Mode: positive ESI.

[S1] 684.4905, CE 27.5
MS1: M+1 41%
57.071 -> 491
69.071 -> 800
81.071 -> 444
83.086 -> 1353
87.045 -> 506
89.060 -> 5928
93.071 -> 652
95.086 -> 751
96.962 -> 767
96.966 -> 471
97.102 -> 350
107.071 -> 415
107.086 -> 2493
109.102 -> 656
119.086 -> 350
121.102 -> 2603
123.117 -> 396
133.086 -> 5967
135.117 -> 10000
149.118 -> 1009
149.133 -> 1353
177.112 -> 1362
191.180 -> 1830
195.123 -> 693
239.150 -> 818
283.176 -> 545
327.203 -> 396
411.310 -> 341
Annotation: C34H70NO12+; most likely C34H66O12 as [M+NH4]+. No structure assigned. It comes off at 3.3 min.
Structure candidates for C34H66O12 [M+NH4]+, most likely first: 0.35 CC(C)CC(C)(C#CC(C)(CC(C)C)OCCOCCOCCOCCOCCO)OCCOCCOCCOCCOCCO; 0.65 other
Assigned peaks: 57.071: C4H9+; 69.071: C5H9+; 81.071: C6H9+; 83.086: C6H11+; 87.045: C4H7O2+; 89.060: C4H9O2+; 93.071: C7H9+; 95.086: C7H11+; 107.071: C4H11O3+; 107.086: C8H11+; 109.102: C8H13+; 121.102: C9H13+; 133.086: C6H13O3+; 135.117: C10H15+; 149.118: C7H17O3+; 149.133: C11H17+; 177.112: C8H17O4+; 191.180: C14H23+; 195.123: C8H19O5+; 239.150: C10H23O6+; 283.176: C12H27O7+

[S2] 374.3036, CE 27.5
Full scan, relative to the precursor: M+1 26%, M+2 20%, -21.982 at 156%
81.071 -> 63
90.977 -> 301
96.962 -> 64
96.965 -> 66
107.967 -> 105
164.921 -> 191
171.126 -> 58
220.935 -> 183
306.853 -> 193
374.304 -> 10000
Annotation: The ion is C22H41NNaO2+. Another ion of the same compound would help confirm this. It comes off at 3.4 min.

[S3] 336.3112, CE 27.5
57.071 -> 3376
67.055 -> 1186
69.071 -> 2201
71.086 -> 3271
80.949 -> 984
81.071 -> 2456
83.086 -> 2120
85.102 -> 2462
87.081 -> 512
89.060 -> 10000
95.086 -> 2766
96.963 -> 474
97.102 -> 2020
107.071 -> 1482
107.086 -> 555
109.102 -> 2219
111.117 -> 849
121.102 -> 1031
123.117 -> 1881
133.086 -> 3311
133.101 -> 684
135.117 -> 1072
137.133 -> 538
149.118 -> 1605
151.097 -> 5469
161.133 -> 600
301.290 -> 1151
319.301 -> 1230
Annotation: Likely Triethylene Glycol Monododecyl Ether, CCCCCCCCCCCCOCCOCCOCCO or a close isomer (C18H38O4, [M+NH4]+). The spectrum may be mixed. It comes off at 3.4 min.
Structure candidates for C18H38O4 [M+NH4]+, most likely first: 0.33 Triethylene Glycol Monododecyl Ether, CCCCCCCCCCCCOCCOCCOCCO; 0.67 other
Assigned peaks: 57.071: C4H9+; 67.055: C5H7+; 69.071: C5H9+; 71.086: C5H11+; 81.071: C6H9+; 83.086: C6H11+; 85.102: C6H13+; 87.081: C5H11O+; 95.086: C7H11+; 97.102: C7H13+; 107.071: C4H11O3+; 107.086: C8H11+; 109.102: C8H13+; 111.117: C8H15+; 121.102: C9H13+; 123.117: C9H15+; 133.101: C10H13+; 135.117: C10H15+; 137.133: C10H17+; 149.118: C7H17O3+; 151.097: C6H15O4+; 161.133: C12H17+

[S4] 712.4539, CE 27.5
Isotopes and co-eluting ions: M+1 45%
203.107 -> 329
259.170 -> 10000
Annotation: Best ion formula, uncertain: C40H62N3O8+. Another ion of the same compound would help confirm this. It comes off at 3.4 min.
Assigned peaks: 259.170: C17H23O2+

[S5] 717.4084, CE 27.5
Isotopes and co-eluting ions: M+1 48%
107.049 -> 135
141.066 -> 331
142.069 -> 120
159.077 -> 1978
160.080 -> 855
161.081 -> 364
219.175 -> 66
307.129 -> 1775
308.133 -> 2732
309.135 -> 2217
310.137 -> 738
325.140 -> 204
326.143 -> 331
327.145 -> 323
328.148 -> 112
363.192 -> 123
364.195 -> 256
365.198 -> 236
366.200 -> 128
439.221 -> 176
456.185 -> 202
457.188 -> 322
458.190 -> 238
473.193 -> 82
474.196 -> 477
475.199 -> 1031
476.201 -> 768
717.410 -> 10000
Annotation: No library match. Formula: undetermined. Low-mass fragments fit 159.077 C6H11N2O3+, 141.066 C6H9N2O2+. It comes off at 3.4 min.

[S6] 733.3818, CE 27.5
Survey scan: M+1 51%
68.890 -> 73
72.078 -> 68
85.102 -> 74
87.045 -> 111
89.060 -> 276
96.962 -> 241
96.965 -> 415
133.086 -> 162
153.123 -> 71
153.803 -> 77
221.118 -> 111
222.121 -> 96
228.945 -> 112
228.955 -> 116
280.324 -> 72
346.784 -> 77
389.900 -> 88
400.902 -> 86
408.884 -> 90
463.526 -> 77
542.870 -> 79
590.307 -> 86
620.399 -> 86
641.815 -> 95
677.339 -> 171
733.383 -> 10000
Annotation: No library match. Formula: undetermined. Low-mass fragments fit 133.086 C6H13O3+, 89.060 C4H9O2+, 87.045 C4H7O2+, 85.102 C6H13+. It comes off at 3.4 min.

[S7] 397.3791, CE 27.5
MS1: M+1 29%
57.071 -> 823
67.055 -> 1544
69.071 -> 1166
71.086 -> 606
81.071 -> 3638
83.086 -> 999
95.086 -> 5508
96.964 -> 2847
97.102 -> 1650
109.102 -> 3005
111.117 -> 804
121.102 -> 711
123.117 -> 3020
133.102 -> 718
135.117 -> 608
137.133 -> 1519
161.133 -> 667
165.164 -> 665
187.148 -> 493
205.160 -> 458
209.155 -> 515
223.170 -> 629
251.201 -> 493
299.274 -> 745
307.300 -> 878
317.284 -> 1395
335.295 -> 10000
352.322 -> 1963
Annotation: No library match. Ranked ion formulas (unconfirmed): C24H49N2O2+ (score 0.30, explains 67%). Precursor loses C2H7N to 352.322. Low-mass fragments fit 165.164 C12H21+, 161.133 C12H17+, 137.133 C10H17+, 135.117 C10H15+, 133.102 C10H13+, 123.117 C9H15+, 121.102 C9H13+, 111.117 C8H15+, 109.102 C8H13+, 97.102 C7H13+, 95.086 C7H11+, 83.086 C6H11+, 81.071 C6H9+, 71.086 C5H11+, 69.071 C5H9+. It comes off at 3.4 min.

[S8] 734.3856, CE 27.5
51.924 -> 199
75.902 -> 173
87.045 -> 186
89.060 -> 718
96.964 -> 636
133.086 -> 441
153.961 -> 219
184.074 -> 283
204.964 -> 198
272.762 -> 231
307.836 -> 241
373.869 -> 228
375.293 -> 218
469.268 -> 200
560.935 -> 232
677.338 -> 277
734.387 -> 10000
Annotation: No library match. Formula: undetermined. Low-mass fragments fit 133.086 C6H13O3+, 89.060 C4H9O2+, 87.045 C4H7O2+. It comes off at 3.4 min.

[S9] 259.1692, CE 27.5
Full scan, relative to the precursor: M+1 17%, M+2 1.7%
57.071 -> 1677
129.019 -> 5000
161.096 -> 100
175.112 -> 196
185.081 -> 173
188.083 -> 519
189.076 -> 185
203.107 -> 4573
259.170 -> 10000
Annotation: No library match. Formula: undetermined. Precursor loses C4H8 to 203.107. It comes off at 3.4 min.

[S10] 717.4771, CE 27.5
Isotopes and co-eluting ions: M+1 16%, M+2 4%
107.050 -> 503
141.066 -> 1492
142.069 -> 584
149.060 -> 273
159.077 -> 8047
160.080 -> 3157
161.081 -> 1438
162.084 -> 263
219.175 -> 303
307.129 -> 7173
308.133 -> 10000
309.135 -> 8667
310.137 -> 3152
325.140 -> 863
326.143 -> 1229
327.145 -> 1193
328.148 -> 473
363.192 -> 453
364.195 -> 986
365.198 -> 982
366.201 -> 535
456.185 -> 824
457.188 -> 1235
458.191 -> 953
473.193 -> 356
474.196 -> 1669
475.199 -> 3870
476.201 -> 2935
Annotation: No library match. Ranked ion formulas (unconfirmed): C34H65N6O10+ (score 0.27, explains 79%). Low-mass fragments fit 159.077 C6H11N2O3+, 141.066 C6H9N2O2+, 107.050 C7H7O+. It comes off at 3.4 min.

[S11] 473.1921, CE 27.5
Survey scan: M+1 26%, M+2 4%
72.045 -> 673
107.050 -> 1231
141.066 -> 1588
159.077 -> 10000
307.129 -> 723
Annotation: C24H29N2O8+; most likely C24H28N2O8 as [M+H]+. No structure assigned. It comes off at 3.4 min.
Structure candidates for C24H28N2O8 [M+H]+, most likely first: 0.20 O=C(CCc1ccc(O)cc1)OCCNC(=O)C(=O)NCCOC(=O)CCc1ccc(O)cc1 (in silico); 0.80 other
Assigned peaks: 72.045: C3H6NO+; 107.050: C7H7O+; 141.066: C6H9N2O2+; 159.077: C6H11N2O3+; 307.129: C15H19N2O5+

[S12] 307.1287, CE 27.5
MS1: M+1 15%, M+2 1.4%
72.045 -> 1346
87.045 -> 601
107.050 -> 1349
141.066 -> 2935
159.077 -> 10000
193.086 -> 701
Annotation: Best ion formula, uncertain: C15H19N2O5+. May be an in-source fragment. It comes off at 3.4 min.
Assigned peaks: 72.045: C3H6NO+; 87.045: C4H7O2+; 107.050: C7H7O+; 141.066: C6H9N2O2+; 159.077: C6H11N2O3+; 193.086: C11H13O3+

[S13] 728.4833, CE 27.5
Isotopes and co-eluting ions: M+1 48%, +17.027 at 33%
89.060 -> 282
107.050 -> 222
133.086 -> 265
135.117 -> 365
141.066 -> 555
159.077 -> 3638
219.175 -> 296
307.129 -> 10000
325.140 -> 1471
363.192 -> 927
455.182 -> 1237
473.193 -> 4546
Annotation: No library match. Formula: undetermined. Low-mass fragments fit 159.077 C6H11N2O3+, 141.066 C6H9N2O2+. It comes off at 3.4 min.

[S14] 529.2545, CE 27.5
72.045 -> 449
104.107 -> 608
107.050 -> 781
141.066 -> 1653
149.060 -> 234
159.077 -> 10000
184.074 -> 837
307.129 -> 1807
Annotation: C28H37N2O8+; most likely C28H36N2O8 as [M+H]+. No structure assigned. The spectrum may be mixed. It comes off at 3.4 min.
Structure candidates for C28H36N2O8 [M+H]+, most likely first: 0.19 CC(C)(C)c1cc(CCC(=O)OCCNC(=O)C(=O)NCCOC(=O)CCc2ccc(O)cc2)ccc1O (in silico); 0.81 other
Assigned peaks: 72.045: C3H6NO+; 104.107: C5H14NO+; 107.050: C7H7O+; 141.066: C6H9N2O2+; 159.077: C6H11N2O3+; 307.129: C15H19N2O5+

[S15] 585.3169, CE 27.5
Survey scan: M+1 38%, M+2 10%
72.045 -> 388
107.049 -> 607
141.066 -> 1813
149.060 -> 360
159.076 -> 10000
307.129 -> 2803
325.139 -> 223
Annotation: [M+H]+ of C32H44N2O8, probably CC(C)(C)c1cc(CCC(=O)OCCNC(=O)C(=O)NCCOC(=O)CCc2ccc(O)c(C(C)(C)C)c2)ccc1O. It comes off at 3.5 min.
Structure candidates for C32H44N2O8 [M+H]+, most likely first: 0.72 CC(C)(C)c1cc(CCC(=O)OCCNC(=O)C(=O)NCCOC(=O)CCc2ccc(O)c(C(C)(C)C)c2)ccc1O; 0.28 other
Assigned peaks: 107.049: C7H7O+ hydroxybenzyl; 141.066: C6H9N2O2+; 159.076: C6H11N2O3+

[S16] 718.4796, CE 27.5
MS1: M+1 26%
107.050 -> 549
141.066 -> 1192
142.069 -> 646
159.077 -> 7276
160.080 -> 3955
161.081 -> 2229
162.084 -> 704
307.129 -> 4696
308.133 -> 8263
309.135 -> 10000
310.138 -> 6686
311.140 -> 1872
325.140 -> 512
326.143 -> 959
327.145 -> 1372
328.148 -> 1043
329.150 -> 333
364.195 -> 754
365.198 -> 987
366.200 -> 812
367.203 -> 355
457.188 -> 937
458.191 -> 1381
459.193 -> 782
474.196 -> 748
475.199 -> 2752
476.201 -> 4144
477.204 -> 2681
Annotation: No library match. Formula: undetermined. Low-mass fragments fit 159.077 C6H11N2O3+, 141.066 C6H9N2O2+, 107.050 C7H7O+. It comes off at 3.5 min.

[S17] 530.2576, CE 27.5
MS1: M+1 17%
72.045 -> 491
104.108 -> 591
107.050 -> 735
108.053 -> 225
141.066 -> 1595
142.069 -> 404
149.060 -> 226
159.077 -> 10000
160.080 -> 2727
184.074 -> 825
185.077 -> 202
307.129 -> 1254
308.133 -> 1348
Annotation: C28H37N2O8+; most likely C28H36N2O8 as [M+H]+. No structure assigned. The selected precursor is its M+1 isotope peak. It comes off at 3.5 min.

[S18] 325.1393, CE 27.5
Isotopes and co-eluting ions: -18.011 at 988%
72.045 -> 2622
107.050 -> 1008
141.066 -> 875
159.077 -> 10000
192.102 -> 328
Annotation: Best ion formula, uncertain: C15H21N2O6+. May be an in-source fragment. It comes off at 3.5 min.
Assigned peaks: 72.045: C3H6NO+; 107.050: C7H7O+; 141.066: C6H9N2O2+; 159.077: C6H11N2O3+

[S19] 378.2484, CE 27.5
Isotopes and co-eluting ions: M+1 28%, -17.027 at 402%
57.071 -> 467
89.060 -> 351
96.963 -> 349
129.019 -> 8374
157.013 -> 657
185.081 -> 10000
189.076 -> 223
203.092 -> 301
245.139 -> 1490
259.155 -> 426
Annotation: [M+NH4]+ of C18H32O7, probably Tributyl citrate, CCCCOC(=O)CC(O)(CC(=O)OCCCC)C(=O)OCCCC. It comes off at 3.5 min.
Structure candidates for C18H32O7 [M+NH4]+, most likely first: 0.72 Tributyl citrate, CCCCOC(=O)CC(O)(CC(=O)OCCCC)C(=O)OCCCC; 0.05 tris(2-methylpropyl) 2-hydroxypropane-1,2,3-tricarboxylate, CC(C)COC(=O)CC(O)(CC(=O)OCC(C)C)C(=O)OCC(C)C; 0.03 dibutyl 2-(1-butylperoxyethenyl)-2-hydroxybutanedioate, C=C(OOCCCC)C(O)(CC(=O)OCCCC)C(=O)OCCCC; 0.20 other
Assigned peaks: 57.071: C4H9+ (piece *CCCC); 129.019: C5H5O4+; 157.013: C6H5O5+; 185.081: C9H13O4+; 245.139: C12H21O5+ (piece *C(O)(CC(=O)OCCCC)C(=O)OCCCC); 259.155: C13H23O5+

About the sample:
Sample origin: Homo sapiens
Instrument: Thermo Q Exactive Orbitrap
Extract: acetonitrile phase (polar lipids)
Clinical group: healthy
Material: adipose tissue
Sample metadata: extraction phase: ACN; sample source: Abdominal WAT; chromatography: Reversed phase; Thermo Accucore C18 (150 x 2.1mm,2.6um)
Study: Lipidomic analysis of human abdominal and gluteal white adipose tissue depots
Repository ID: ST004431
